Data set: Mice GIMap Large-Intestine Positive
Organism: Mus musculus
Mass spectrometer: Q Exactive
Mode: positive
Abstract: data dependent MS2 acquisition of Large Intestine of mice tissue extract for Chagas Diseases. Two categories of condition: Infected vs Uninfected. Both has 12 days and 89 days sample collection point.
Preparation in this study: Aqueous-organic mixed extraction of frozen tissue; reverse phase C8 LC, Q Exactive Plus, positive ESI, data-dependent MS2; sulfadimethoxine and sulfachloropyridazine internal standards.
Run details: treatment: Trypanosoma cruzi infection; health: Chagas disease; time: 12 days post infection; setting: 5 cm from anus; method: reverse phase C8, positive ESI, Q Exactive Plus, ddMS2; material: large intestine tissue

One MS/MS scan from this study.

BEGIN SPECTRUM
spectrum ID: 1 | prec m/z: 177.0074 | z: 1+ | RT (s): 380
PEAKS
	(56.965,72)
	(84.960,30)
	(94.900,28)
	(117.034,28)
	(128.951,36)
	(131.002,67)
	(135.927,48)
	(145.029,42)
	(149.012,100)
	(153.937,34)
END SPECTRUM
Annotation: Probably not a sample metabolite as such: calcium adduct ion, CaC4H9O5+.
